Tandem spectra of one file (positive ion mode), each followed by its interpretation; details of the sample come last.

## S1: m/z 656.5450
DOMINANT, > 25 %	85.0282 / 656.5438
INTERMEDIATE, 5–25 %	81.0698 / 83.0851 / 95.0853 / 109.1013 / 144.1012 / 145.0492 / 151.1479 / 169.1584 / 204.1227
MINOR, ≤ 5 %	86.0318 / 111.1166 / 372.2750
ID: Small ions: 151.1479 C11H19+, 95.0853 C7H11+, 85.0282 C4H5O2+. Retention 20.0 min.

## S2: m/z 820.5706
DOMINANT, > 25 %	104.1068 / 132.1015 / 184.0725 / 820.5695
INTERMEDIATE, 5–25 %	86.0964 / 178.1064 / 817.5995 / 818.6019
MINOR, ≤ 5 %	105.1100 / 124.9997 / 133.1044 / 185.0759
ID: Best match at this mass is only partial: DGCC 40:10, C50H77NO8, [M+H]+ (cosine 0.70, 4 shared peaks). Small ions: 104.1068 C5H14NO+, 86.0964 C5H12N+. Possible markers: 104.1068 (choline). Retention 20.0 min.

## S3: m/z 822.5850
DOMINANT, > 25 %	104.1070 / 132.1018 / 184.0731 / 820.5700 / 822.5848
INTERMEDIATE, 5–25 %	86.0964 / 105.1104 / 178.1073
MINOR, ≤ 5 %	133.1049 / 185.0763 / 494.3459
ID: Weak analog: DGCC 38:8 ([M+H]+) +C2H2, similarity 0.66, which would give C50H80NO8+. Small ions: 104.1070 C5H14NO+, 86.0964 C5H12N+. Possible markers: 104.1070 (choline). Retention 20.0 min.

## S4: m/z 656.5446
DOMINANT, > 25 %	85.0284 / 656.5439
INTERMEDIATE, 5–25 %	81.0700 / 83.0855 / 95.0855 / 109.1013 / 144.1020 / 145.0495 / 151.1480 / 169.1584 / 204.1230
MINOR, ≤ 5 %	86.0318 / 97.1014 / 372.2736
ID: Small ions: 151.1480 C11H19+, 95.0855 C7H11+, 85.0284 C4H5O2+. Retention 20.0 min.

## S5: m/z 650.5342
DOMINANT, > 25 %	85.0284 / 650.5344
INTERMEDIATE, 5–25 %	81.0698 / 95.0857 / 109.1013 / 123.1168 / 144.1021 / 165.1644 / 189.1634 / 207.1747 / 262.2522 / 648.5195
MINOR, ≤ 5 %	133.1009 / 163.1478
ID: Candidate ion formulas, none certain: C39H72NO6+ (score 0.85, explains 97%). Under C39H72NO6+: fragments: 207.1747 C14H23O+, 165.1644 C12H21+, 95.0857 C7H11+, 85.0284 C4H5O2+. Retention 20.0 min.

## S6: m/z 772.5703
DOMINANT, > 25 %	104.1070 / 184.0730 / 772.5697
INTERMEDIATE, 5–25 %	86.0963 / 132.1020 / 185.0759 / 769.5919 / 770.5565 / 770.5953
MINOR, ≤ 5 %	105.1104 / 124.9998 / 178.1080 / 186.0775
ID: Small ions: 132.1020 C6H14NO2+, 104.1070 C5H14NO+, 86.0963 C5H12N+. Possible markers: 104.1070 (choline). Retention 20.0 min.

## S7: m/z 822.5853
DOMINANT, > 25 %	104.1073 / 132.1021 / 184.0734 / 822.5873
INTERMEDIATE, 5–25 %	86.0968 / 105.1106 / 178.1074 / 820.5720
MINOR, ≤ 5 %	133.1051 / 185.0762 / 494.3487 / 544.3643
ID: Small ions: 132.1021 C6H14NO2+, 104.1073 C5H14NO+, 86.0968 C5H12N+. Possible markers: 104.1073 (choline). Retention 20.0 min.

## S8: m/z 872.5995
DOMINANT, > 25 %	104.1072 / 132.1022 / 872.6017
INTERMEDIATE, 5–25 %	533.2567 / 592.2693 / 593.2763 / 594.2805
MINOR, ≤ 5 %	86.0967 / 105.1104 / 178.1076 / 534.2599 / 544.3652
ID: Assigned ions: 544.3652 C32H50NO6+, 178.1076 C7H16NO4+, 132.1022 C6H14NO2+, 104.1072 C5H14NO+. Ion formula probably C54H82NO8+. Retention 20.0 min.

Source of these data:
Species: Orbicella faveolata
Mass spectrometer: impact II
Preparation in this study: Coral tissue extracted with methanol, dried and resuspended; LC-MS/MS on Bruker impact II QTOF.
Sample metadata: time: Winter; material: coral tissue extract; setting: Sand; health: SCTLD present
Dataset: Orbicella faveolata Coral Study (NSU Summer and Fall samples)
